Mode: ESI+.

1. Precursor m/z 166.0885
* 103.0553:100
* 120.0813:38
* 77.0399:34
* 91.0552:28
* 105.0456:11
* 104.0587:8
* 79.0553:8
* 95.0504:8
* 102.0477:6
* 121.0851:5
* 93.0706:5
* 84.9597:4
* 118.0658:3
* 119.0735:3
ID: [M+H]+ of C9H11NO2; best candidate, uncertain: Phenylalanine, NC(Cc1ccccc1)C(=O)O. Estimated probability 0.67. Retention time: 1.0 min.
Structure candidates for C9H11NO2 [M+H]+, most likely first: Phenylalanine, NC(Cc1ccccc1)C(=O)O 0.67; something else 0.33
Peak assignments: 77.0399 = C6H5+ (C3H7NO2 lost); 79.0553 = C6H7+ (C3H5NO2 lost); 91.0552 = C7H7+ (C2H5NO2 lost); 93.0706 = C7H9+ (C2H3NO2 lost); 95.0504 = C6H7O+ (C3H5NO lost); 103.0553 = C8H7+ (CH5NO2 lost); 120.0813 = C8H10N+ (CH2O2 lost)

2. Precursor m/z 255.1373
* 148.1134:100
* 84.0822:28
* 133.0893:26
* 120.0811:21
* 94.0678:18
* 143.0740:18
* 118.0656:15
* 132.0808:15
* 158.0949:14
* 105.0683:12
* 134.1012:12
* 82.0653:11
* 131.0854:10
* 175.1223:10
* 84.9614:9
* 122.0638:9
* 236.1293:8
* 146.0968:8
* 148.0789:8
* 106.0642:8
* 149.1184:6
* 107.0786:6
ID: C12H19N2O4+; most likely C12H18N2O4 as [M+H]+. No structure assigned. Estimated probability 0.86. Retention time: 2.5 min.
Structure candidates for C12H18N2O4 [M+H]+, most likely first: pyrraline, NC(CCCCn1c(C=O)ccc1CO)C(=O)O 0.30; something else 0.70
Peak assignments: 82.0653 = C5H8N+; 84.0822 = C5H10N+; 118.0656 = C8H8N+; 120.0811 = C8H10N+; 131.0854 = C10H11+; 132.0808 = C9H10N+; 133.0893 = C9H11N+•; 143.0740 = C10H9N+•; 146.0968 = C10H12N+; 148.1134 = C10H14N+

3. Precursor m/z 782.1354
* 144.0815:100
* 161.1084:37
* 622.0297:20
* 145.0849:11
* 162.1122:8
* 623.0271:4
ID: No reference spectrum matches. No formula scored well. Small ions: 161.1084 C10H13N2+, 144.0815 C10H10N+. Retention time: 2.7 min.

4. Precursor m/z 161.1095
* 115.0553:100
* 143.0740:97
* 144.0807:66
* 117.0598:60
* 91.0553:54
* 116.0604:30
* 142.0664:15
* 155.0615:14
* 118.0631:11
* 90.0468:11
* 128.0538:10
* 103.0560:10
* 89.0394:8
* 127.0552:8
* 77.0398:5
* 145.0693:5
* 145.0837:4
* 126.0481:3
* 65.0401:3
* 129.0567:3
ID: Likely Tryptamine, NCCc1c[nH]c2ccccc12 (C10H12N2, [M+H]+). Likely class: Indoles and derivatives. Estimated probability 0.78. Retention time: 2.7 min.
Structure candidates for C10H12N2 [M+H]+, most likely first: Tryptamine, NCCc1c[nH]c2ccccc12 0.78; something else 0.22
Peak assignments: 77.0398 = C6H5+ phenyl; 89.0394 = C7H5+ (C3H8N2 lost); 90.0468 = C7H6+•; 91.0553 = C7H7+ (C3H6N2 lost); 103.0560 = C8H7+ (C2H6N2 lost); 115.0553 = C9H7+ (CH6N2 lost); 143.0740 = C10H9N+•; 144.0807 = C10H10N+ (NH3 lost)

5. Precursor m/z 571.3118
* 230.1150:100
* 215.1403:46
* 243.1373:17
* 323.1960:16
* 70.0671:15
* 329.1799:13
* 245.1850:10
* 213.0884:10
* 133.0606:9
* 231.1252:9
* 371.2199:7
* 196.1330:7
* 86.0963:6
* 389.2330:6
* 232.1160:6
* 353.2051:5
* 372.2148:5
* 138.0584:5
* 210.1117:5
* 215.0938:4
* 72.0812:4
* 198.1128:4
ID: Tentative composition C25H43N6O9+. Estimated probability 0.78. Retention time: 3.0 min.
Structure candidates for C25H42N6O9 [M+H]+, most likely first: CCC(C)C(NC(=O)C(N)CCC(=O)O)C(=O)NC(C(=O)N1CCCC1C(=O)NC(CC(N)=O)C(=O)O)C(C)C 0.11; something else 0.89
Peak assignments: 72.0812 = C4H10N+; 86.0963 = C5H12N+; 215.1403 = C10H19N2O3+; 230.1150 = C9H16N3O4+; 323.1960 = C12H27N4O6+; 329.1799 = C9H25N6O7+; 353.2051 = C13H29N4O7+; 371.2199 = C18H31N2O6+; 372.2148 = C17H30N3O6+

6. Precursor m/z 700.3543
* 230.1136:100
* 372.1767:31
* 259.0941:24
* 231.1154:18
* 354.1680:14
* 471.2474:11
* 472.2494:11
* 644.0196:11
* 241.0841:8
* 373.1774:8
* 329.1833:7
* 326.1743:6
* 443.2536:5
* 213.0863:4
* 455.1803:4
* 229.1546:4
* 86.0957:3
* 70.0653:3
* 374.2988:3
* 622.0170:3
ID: Tentatively CCC(C)C(NC(=O)C(CCC(=O)O)NC(=O)C(N)CCC(=O)O)C(=O)NC(C(=O)N1CCCC1C(=O)NC(CC(N)=O)C(=O)O)C(C)C or a related isomer (C30H49N7O12, [M+H]+). Estimated probability 0.52. Retention time: 3.1 min.
Structure candidates for C30H49N7O12 [M+H]+, most likely first: CCC(C)C(NC(=O)C(CCC(=O)O)NC(=O)C(N)CCC(=O)O)C(=O)NC(C(=O)N1CCCC1C(=O)NC(CC(N)=O)C(=O)O)C(C)C 0.33; something else 0.67
Peak assignments: 472.2494 = C25H34N3O6+

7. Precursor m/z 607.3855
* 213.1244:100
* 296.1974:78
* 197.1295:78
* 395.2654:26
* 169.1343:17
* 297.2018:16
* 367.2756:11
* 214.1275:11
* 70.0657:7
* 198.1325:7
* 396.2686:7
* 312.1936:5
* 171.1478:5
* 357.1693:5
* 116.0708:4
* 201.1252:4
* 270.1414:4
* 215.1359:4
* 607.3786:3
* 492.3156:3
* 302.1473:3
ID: Tentatively CC(C)C(NC(=O)C1CCCN1)C(=O)NC(C(=O)NC(C(=O)N1CCCC1C(=O)N1CCCC1C(=O)O)C(C)C)C(C)C or a related isomer (C30H50N6O7, [M+H]+). Estimated probability 0.64. Retention time: 3.4 min.
Structure candidates for C30H50N6O7 [M+H]+, most likely first: CC(C)C(NC(=O)C1CCCN1)C(=O)NC(C(=O)NC(C(=O)N1CCCC1C(=O)N1CCCC1C(=O)O)C(C)C)C(C)C 0.64; CC(C)C(N)C(=O)N1CCCC1C(=O)NC(C(=O)NC(C(=O)N1CCCC1C(=O)N1CCCC1C(=O)O)C(C)C)C(C)C (in silico) 0.04; something else 0.32
Peak assignments: 70.0657 = C4H8N+; 116.0708 = C5H10NO2+; 169.1343 = C9H17N2O+; 197.1295 = C10H17N2O2+; 201.1252 = C9H17N2O3+; 213.1244 = C10H17N2O3+; 312.1936 = C15H26N3O4+; 357.1693 = C16H25N2O7+; 607.3786 = precursor

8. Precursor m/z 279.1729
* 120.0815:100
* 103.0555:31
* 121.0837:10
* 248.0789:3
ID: Tentatively 2-[[(2S)-2-amino-3-phenylpropanoyl]amino]hexanoic acid, CCCCC(NC(=O)C(N)Cc1ccccc1)C(=O)O or a related isomer (C15H22N2O3, [M+H]+). Likely class: Carboxylic acids and derivatives. Estimated probability 0.52. Retention time: 3.4 min.
Peak assignments: 103.0555 = C8H7+; 120.0815 = C8H10N+

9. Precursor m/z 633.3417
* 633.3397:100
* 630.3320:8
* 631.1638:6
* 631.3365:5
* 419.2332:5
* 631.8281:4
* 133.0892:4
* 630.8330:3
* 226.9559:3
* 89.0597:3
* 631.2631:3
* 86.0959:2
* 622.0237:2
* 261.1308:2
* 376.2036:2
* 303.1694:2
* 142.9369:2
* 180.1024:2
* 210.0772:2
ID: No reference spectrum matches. No formula scored well. Small ions: 89.0597 C4H9O2+, 86.0959 C5H12N+. Commonly read as 89.0597 (polyethylene glycol unit), 86.0959 (leucine or isoleucine immonium), though other structures fit. Retention time: 3.9 min.

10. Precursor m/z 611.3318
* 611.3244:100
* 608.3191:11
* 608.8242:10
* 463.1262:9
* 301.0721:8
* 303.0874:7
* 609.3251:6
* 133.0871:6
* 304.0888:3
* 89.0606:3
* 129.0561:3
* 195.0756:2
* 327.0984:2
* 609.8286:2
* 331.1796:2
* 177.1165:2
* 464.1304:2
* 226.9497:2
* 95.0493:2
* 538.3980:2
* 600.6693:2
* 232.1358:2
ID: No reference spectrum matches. No formula scored well. Small ions: 129.0561 C6H9O3+, 89.0606 C4H9O2+. Commonly read as 89.0606 (polyethylene glycol unit), though other structures fit. Retention time: 3.9 min.

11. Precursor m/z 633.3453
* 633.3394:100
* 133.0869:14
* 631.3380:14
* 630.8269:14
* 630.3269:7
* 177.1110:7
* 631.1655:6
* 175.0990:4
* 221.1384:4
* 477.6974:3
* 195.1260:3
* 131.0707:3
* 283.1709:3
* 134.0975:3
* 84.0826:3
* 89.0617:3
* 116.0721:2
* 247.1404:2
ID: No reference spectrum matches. No formula scored well. Small ions: 134.0975 C9H12N+, 116.0721 C5H10NO2+. Retention time: 4.0 min.

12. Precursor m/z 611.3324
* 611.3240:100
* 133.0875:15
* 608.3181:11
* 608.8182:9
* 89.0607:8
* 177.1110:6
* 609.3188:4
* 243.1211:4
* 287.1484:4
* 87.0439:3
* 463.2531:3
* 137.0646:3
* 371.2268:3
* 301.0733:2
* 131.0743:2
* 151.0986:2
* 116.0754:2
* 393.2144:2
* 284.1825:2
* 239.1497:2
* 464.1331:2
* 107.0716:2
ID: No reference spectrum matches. No formula scored well. Small ions: 133.0875 C6H13O3+, 107.0716 C4H11O3+, 89.0607 C4H9O2+, 87.0439 C4H7O2+. Commonly read as 133.0875 (polyethylene glycol unit), 89.0607 (polyethylene glycol unit), though other structures fit. Retention time: 4.0 min.

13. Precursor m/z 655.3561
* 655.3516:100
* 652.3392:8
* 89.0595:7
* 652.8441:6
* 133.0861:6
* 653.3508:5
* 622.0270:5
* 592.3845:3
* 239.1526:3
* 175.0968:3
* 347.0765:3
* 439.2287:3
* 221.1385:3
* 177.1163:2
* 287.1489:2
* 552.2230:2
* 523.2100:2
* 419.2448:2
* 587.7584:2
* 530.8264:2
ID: Tentative composition C28H56NaO15+. Retention time: 4.0 min.

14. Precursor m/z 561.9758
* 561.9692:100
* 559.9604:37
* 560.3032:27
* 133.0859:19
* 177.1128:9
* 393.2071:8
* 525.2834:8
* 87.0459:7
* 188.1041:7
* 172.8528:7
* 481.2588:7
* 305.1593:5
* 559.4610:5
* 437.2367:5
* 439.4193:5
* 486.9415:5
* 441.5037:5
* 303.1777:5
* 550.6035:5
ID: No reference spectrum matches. No formula scored well. Precursor loses C2H5NO2 to 486.9415. Small ions: 87.0459 C4H7O2+. Retention time: 4.2 min.

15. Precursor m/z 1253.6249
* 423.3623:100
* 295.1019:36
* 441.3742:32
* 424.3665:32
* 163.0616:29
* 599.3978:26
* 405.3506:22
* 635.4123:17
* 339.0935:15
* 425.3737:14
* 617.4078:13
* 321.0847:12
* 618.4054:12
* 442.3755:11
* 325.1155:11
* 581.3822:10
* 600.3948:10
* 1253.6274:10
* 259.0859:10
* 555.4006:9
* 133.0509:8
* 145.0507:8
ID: C59H97O28+; most likely C59H96O28 as [M+H]+. No structure assigned. Retention time: 4.3 min.

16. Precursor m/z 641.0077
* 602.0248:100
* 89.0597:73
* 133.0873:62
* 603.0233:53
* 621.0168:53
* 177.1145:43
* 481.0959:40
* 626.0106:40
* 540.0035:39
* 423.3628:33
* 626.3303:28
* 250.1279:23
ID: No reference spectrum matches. No formula scored well. Small ions: 133.0873 C6H13O3+, 89.0597 C4H9O2+. Commonly read as 133.0873 (polyethylene glycol unit), 89.0597 (polyethylene glycol unit), though other structures fit. Retention time: 4.3 min.

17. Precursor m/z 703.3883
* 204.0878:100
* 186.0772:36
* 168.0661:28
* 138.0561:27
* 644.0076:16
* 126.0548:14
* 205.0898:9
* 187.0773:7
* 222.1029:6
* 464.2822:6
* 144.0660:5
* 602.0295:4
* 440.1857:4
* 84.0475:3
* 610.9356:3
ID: Tentatively CC(=O)NC1C(OC2CCC3(C)C(C2)CC(O)C2C3CCC3(C)C(C(C)CCC(=O)NCCS(=O)(=O)O)CCC23)OC(CO)C(O)C1O or a related isomer (C34H58N2O11S, [M+H]+). Likely class: Steroids and steroid derivatives. Estimated probability 0.52. Retention time: 4.3 min.
Structure candidates for C34H58N2O11S [M+H]+, most likely first: CC(=O)NC1C(OC2CCC3(C)C(C2)CC(O)C2C3CCC3(C)C(C(C)CCC(=O)NCCS(=O)(=O)O)CCC23)OC(CO)C(O)C1O 0.36; CC(=O)NC1C(OC2CCC3(C)C(CCC4C3CC(O)C3(C)C(C(C)CCC(=O)NCCS(=O)(=O)O)CCC43)C2)OC(CO)C(O)C1O 0.10; CC(=O)NC1C(OC2CC3CC(O)CCC3(C)C3CCC4(C)C(C(C)CCC(=O)NCCS(=O)(=O)O)CCC4C23)OC(CO)C(O)C1O (in silico) 0.05; something else 0.49
Peak assignments: 126.0548 = C6H8NO2+; 138.0561 = C7H8NO2+; 144.0660 = C6H10NO3+; 168.0661 = C8H10NO3+; 186.0772 = C8H12NO4+; 187.0773 = C12H11O2+; 204.0878 = C8H14NO5+

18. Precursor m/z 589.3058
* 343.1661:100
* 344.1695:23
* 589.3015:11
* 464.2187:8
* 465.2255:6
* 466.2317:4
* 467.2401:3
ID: [M+H]+ of C33H40N4O6; best candidate, uncertain: C=CC1=C(C)C(CC2=NC(=Cc3[nH]c(CC4NC(=O)C(C)=C4CC)c(C)c3CCC(=O)O)C(CCC(=O)O)=C2C)NC1=O. Likely class: Tetrapyrroles and derivatives. Estimated probability 0.55. Retention time: 4.5 min.
Structure candidates for C33H40N4O6 [M+H]+, most likely first: C=CC1=C(C)C(CC2=NC(=Cc3[nH]c(CC4NC(=O)C(C)=C4CC)c(C)c3CCC(=O)O)C(CCC(=O)O)=C2C)NC1=O 0.55; something else 0.45
Peak assignments: 464.2187 = C26H30N3O5+; 589.3015 = precursor

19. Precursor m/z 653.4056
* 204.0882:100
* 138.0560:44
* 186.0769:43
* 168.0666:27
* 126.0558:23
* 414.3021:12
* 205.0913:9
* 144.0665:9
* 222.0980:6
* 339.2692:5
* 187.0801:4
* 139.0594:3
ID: Tentatively CC(=O)NC1C(OC2CCC3(C)C(C2)CC(O)C2C3CCC3(C)C(C(C)CCC(=O)NCC(=O)O)CCC23)OC(CO)C(O)C1O or a related isomer (C34H56N2O10, [M+H]+). Likely class: Steroids and steroid derivatives. Estimated probability 0.50. Retention time: 4.5 min.
Structure candidates for C34H56N2O10 [M+H]+, most likely first: CC(=O)NC1C(OC2CC3CC(O)CCC3(C)C3CCC4(C)C(C(C)CCC(=O)NCC(=O)O)CCC4C23)OC(CO)C(O)C1O 0.30; CC(=O)NC1C(OC2CCC3(C)C(C2)CC(O)C2C3CCC3(C)C(C(C)CCC(=O)NCC(=O)O)CCC23)OC(CO)C(O)C1O 0.20; something else 0.50
Peak assignments: 126.0558 = C6H8NO2+; 138.0560 = C7H8NO2+; 144.0665 = C6H10NO3+; 168.0666 = C8H10NO3+; 186.0769 = C8H12NO4+; 204.0882 = C8H14NO5+; 222.0980 = C8H16NO6+; 339.2692 = C24H35O+; 414.3021 = C26H40NO3+

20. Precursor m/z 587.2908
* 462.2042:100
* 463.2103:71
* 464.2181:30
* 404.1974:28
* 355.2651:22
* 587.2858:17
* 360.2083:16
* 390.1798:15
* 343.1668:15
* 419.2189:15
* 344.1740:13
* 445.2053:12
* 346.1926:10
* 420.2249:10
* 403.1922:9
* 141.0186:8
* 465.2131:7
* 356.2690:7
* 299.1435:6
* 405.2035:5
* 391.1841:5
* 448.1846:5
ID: C33H39N4O6+; most likely C33H38N4O6 as [M+H]+. No structure assigned. Estimated probability 0.89. Retention time: 5.0 min.
Structure candidates for C33H38N4O6 [M+H]+, most likely first: C=CC1=C(C)C(=O)NC1=CC1=NC(=Cc2[nH]c(CC3NC(=O)C(CC)=C3C)c(C)c2CCC(=O)O)C(CCC(=O)O)=C1C (in silico) 0.12; something else 0.88
Peak assignments: 141.0186 = C6H5O4+; 343.1668 = C19H23N2O4+; 346.1926 = C22H24N3O+; 360.2083 = C23H26N3O+; 390.1798 = C20H26N2O6+•; 419.2189 = C22H31N2O6+; 445.2053 = C28H29O5+; 462.2042 = C26H28N3O5+; 463.2103 = C26H29N3O5+•; 464.2181 = C26H30N3O5+; 587.2858 = precursor

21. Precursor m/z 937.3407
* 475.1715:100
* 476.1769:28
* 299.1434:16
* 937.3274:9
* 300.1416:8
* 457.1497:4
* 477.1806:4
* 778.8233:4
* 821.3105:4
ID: Tentatively Bilirubin diglucuronide, C=CC1=C(C)C(=Cc2[nH]c(Cc3[nH]c(C=C4NC(=O)C(C)=C4C=C)c(C)c3CCC(=O)OC3OC(C(=O)O)C(O)C(O)C3O)c(CCC(=O)OC3OC(C(=O)O)C(O)C(O)C3O)c2C)NC1=O or a related isomer (C45H52N4O18, [M+H]+). Likely class: Tetrapyrroles and derivatives. Estimated probability 0.52. Retention time: 5.1 min.
Structure candidates for C45H52N4O18 [M+H]+, most likely first: Bilirubin diglucuronide, C=CC1=C(C)C(=Cc2[nH]c(Cc3[nH]c(C=C4NC(=O)C(C)=C4C=C)c(C)c3CCC(=O)OC3OC(C(=O)O)C(O)C(O)C3O)c(CCC(=O)OC3OC(C(=O)O)C(O)C(O)C3O)c2C)NC1=O 0.30; C=CC1=C(C)C(OC(=O)C2OC(O)C(O)C(O)C2O)=NC1=Cc1[nH]c(Cc2[nH]c(C=C3N=C(OC(=O)C4OC(O)C(O)C(O)C4O)C(C=C)=C3C)c(C)c2CCC(=O)O)c(CCC(=O)O)c1C 0.04; something else 0.66

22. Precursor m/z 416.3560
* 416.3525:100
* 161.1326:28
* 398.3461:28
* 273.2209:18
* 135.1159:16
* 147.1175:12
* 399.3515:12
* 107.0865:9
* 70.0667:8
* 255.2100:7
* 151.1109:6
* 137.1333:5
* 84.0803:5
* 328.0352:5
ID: Likely Tomatidine, CC1CCC2(NC1)OC1CC3C4CCC5CC(O)CCC5(C)C4CCC3(C)C1C2C (C27H45NO2, [M+H]+). Likely class: Steroids and steroid derivatives. Estimated probability 0.78. Retention time: 5.3 min.
Structure candidates for C27H45NO2 [M+H]+, most likely first: Tomatidine, CC1CCC2(NC1)OC1CC3C4CCC5CC(O)CCC5(C)C4CCC3(C)C1C2C 0.78; CC1=C(CCC(C)CN)OC2CC3C4CCC5CC(O)CCC5(C)C4CCC3(C)C12 0.04; something else 0.18
Peak assignments: 70.0667 = C4H8N+; 84.0803 = C5H10N+ tetrahydropyridinium (piperidine type); 107.0865 = C8H11+; 137.1333 = C10H17+; 147.1175 = C11H15+; 161.1326 = C12H17+; 398.3461 = C27H44NO+ (H2O lost); 416.3525 = precursor

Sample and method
Organism: Homo sapiens
Mass spectrometer: maXis
Preparation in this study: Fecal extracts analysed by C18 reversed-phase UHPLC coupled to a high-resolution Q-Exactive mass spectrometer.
Material: feces
Clinical group: Crohn's disease
Study: IBD Severity Part 2 Human Samples
